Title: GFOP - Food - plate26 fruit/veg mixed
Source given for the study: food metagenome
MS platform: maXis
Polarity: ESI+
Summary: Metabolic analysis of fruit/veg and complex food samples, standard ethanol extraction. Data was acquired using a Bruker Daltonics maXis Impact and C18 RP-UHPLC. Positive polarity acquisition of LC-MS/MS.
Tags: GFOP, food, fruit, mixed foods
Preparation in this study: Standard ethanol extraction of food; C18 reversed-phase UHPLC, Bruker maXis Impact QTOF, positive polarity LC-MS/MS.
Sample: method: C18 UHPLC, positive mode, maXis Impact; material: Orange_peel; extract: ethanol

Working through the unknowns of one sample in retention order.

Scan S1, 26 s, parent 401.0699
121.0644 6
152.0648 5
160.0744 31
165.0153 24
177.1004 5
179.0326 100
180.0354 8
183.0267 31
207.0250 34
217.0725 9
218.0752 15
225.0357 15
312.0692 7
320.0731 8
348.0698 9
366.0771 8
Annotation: Tentative composition C16H17O12+. Estimated probability 0.84.
Peaks: 121.0644 = C8H9O+; 165.0153 = C8H5O4+; 179.0326 = C9H7O4+; 183.0267 = C8H7O5+; 207.0250 = C10H7O5+; 225.0357 = C10H9O6+

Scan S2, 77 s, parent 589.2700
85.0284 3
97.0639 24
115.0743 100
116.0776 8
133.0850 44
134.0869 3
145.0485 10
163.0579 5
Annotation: C24H45O16+; most likely C12H22O8 as [2M+H]+. No structure assigned. Another ion of the same compound would help confirm this. Estimated probability 0.83.
Peaks: 97.0639 = C6H9O+; 115.0743 = C6H11O2+; 133.0850 = C6H13O3+; 145.0485 = C6H9O4+; 163.0579 = C6H11O5+

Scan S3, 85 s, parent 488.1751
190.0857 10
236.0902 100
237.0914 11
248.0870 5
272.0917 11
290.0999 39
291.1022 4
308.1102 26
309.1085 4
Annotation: C21H30NO12+; most likely C21H29NO12 as [M+H]+. No structure assigned. Estimated probability 0.86.
Peaks: 190.0857 = C11H12NO2+; 236.0902 = C12H14NO4+; 290.0999 = C15H16NO5+; 308.1102 = C15H18NO6+; 309.1085 = C19H17O4+

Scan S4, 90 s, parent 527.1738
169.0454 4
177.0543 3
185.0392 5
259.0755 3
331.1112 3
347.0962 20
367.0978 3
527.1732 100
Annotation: Ranked ion formulas (unconfirmed): C19H31N2O15+ (score 0.09, explains 100%).

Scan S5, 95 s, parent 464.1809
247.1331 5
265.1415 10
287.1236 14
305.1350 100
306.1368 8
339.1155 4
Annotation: Ranked ion formulas (unconfirmed): C25H26N3O6+ (score 0.23, explains 100%).

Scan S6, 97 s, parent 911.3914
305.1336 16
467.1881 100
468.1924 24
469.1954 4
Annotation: Tentative composition C42H64NaO20+. Estimated probability 0.89.

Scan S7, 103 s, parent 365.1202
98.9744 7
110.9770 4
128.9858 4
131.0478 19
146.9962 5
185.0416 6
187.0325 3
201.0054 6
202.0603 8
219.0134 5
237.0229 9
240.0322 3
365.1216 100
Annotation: Likely coniferin, COc1cc(C=CCO)ccc1OC1OC(CO)C(O)C(O)C1O or a close isomer (C16H22O8, [M+Na]+).

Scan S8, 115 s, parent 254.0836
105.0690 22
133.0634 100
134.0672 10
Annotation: Tentative composition C12H16NO3S+. Likely class: Carboxylic acids and derivatives. Estimated probability 0.79.
Peaks: 105.0690 = C8H9+; 133.0634 = C9H9O+

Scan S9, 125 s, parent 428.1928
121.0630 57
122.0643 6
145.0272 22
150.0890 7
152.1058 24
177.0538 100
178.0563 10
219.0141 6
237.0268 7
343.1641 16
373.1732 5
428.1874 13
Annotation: Unassigned.

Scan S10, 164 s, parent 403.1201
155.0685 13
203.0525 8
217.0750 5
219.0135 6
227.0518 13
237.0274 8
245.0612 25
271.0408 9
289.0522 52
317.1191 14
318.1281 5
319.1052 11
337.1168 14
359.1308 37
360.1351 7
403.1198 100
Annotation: Tentative composition C15H24NaO11+. Estimated probability 0.56.
Peaks: 155.0685 = C8H11O3+; 219.0135 = C7H7O8+; 271.0408 = C9H12NaO8+; 317.1191 = C12H22NaO8+ loss of C3H2O3; 359.1308 = C14H24NaO9+ loss of CO2; 403.1198 = precursor

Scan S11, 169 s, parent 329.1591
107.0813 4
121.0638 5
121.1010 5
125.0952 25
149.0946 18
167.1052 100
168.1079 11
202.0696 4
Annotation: Precursor loses C6H10O5 to 167.1052, C6H12O6 to 149.0946. Fragments with one fitting formula: 121.1010 C9H13+.

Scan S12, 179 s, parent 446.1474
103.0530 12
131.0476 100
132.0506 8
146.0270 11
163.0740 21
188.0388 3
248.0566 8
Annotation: Ranked ion formulas (unconfirmed): C21H25N3O6P+ (score 0.09, explains 100%).

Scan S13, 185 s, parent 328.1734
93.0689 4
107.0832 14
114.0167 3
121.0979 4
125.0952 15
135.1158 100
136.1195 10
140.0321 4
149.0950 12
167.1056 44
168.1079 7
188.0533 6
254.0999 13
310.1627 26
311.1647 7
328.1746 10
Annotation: C16H26NO6+; most likely C16H25NO6 as [M+H]+. No structure assigned. Estimated probability 0.84.
Peaks: 107.0832 = C8H11+; 125.0952 = C8H13O+; 135.1158 = C10H15+; 140.0321 = C6H6NO3+; 149.0950 = C10H13O+; 167.1056 = C10H15O2+; 188.0533 = C7H10NO5+; 254.0999 = C12H16NO5+ loss of C4H10O; 310.1627 = C16H24NO5+ loss of H2O; 328.1746 = precursor

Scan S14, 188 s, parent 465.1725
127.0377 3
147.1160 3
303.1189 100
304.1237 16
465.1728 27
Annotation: C21H30NaO10+; most likely C21H30O10 as [M+Na]+. No structure assigned. This scan alone may not settle the call. Estimated probability 0.91.

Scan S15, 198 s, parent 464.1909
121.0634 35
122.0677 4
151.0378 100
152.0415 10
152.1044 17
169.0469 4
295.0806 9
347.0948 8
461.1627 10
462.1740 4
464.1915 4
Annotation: No confident match or formula.

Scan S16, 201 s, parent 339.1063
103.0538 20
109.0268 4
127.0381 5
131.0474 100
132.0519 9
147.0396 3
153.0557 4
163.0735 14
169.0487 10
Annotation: Ion formula C16H19O8+; adduct and structure open. This scan alone may not settle the call. Estimated probability 0.93.
Peaks: 103.0538 = C8H7+; 109.0268 = C6H5O2+; 127.0381 = C6H7O3+; 131.0474 = C9H7O+; 163.0735 = C10H11O2+; 169.0487 = C8H9O4+

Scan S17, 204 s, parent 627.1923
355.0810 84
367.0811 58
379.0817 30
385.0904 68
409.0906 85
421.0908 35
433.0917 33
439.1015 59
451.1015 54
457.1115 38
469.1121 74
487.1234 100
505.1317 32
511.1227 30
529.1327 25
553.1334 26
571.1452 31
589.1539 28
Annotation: C28H35O16+; most likely C28H34O16 as [M+H]+. No structure assigned. This scan alone may not settle the call. Estimated probability 0.75.
Peaks: 367.0811 = C13H19O12+; 379.0817 = C14H19O12+; 409.0906 = C15H21O13+; 421.0908 = C16H21O13+; 433.0917 = C17H21O13+; 439.1015 = C16H23O14+; 451.1015 = C17H23O14+; 457.1115 = C16H25O15+; 469.1121 = C17H25O15+; 487.1234 = C17H27O16+; 505.1317 = C24H25O12+; 529.1327 = C26H25O12+ loss of C2H10O4
Candidates for C28H34O16 [M+H]+, with the chance of each: COc1ccc(C2Oc3cc(OC4OC(CO)C(O)C(O)C4OC4OC(C)C(O)C(O)C4O)cc(O)c3C(=O)C2O)cc1O 20%; COc1cc(C2Oc3cc(O)cc(O)c3C(=O)C2OC2OC(COC3OC(C)C(O)C(O)C3O)C(O)C(O)C2O)ccc1O 7%; not listed 73%

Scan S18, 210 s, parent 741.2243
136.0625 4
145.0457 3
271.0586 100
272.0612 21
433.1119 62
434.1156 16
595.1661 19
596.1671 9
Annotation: C33H41O19+; most likely C33H40O19 as [M+H]+. No structure assigned. Estimated probability 0.87.
Peaks: 271.0586 = C15H11O5+; 595.1661 = C27H31O15+

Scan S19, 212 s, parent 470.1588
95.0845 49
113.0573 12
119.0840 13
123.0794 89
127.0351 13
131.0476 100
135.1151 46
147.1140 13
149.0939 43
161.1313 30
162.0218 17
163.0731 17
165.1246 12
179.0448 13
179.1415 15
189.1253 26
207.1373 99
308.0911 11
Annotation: Fragments with one fitting formula: 161.1313 C12H17+.

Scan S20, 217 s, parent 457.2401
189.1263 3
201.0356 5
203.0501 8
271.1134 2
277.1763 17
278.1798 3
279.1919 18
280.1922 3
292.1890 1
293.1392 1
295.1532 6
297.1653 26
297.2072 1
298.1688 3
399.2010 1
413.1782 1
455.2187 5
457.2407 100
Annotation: C21H38NaO9+; most likely C21H38O9 as [M+Na]+. No structure assigned. This scan alone may not settle the call. Estimated probability 0.88.
Peaks: 189.1263 = C13H17O+; 203.0501 = C6H12NaO6+; 277.1763 = C15H26NaO3+; 413.1782 = C18H30NaO9+ loss of C3H8; 457.2407 = precursor

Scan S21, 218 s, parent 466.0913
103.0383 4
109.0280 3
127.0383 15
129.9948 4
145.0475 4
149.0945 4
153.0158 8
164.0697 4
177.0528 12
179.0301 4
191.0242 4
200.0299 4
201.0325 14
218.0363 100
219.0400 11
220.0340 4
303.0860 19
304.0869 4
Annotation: Ranked ion formulas (unconfirmed): C22H21NNaO7S+ (score 0.10, explains 97%).

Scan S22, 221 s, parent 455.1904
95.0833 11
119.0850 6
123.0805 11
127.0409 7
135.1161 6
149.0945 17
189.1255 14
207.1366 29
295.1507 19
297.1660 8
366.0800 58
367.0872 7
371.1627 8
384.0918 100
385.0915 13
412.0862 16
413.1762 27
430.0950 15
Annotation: Ion formula C22H31O10+; adduct and structure open. Another ion of the same compound would help confirm this. Some main peaks are unassigned, so the spectrum may be mixed.

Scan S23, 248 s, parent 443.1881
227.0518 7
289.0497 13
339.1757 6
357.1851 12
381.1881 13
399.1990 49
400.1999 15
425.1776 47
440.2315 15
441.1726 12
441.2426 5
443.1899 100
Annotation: Tentative composition C21H31O10+. Another ion of the same compound would help confirm this. Estimated probability 0.61.
Peaks: 227.0518 = C10H11O6+; 339.1757 = C18H27O6+; 357.1851 = C18H29O7+ loss of C3H2O3; 381.1881 = C20H29O7+ loss of CH2O3; 399.1990 = C20H31O8+ loss of CO2; 425.1776 = C21H29O9+ loss of H2O; 443.1899 = precursor

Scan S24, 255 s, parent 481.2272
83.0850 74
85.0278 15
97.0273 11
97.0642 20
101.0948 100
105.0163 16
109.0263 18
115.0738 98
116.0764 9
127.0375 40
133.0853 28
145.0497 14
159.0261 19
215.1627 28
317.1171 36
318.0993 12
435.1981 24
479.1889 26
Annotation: C21H37O12+; most likely C21H36O12 as [M+H]+. No structure assigned. Estimated probability 0.72.
Peaks: 83.0850 = C6H11+; 85.0278 = C4H5O2+; 97.0273 = C5H5O2+; 97.0642 = C6H9O+; 101.0948 = C6H13O+; 105.0163 = C3H5O4+; 109.0263 = C6H5O2+; 115.0738 = C6H11O2+; 127.0375 = C6H7O3+; 133.0853 = C6H13O3+; 145.0497 = C6H9O4+; 159.0261 = C6H7O5+; 215.1627 = C12H23O3+; 317.1171 = C14H21O8+

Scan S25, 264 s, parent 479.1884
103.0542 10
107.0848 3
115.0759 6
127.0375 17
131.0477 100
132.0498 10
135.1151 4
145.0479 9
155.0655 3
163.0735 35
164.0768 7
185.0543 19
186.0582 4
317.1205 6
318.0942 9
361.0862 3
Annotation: C22H32NaO10+; most likely C22H32O10 as [M+Na]+. No structure assigned. Another ion of the same compound would help confirm this. Estimated probability 0.89.
Peaks: 103.0542 = C8H7+; 115.0759 = C6H11O2+; 127.0375 = C6H7O3+; 131.0477 = C9H7O+; 145.0479 = C6H9O4+; 163.0735 = C10H11O2+; 185.0543 = C10H10NaO2+
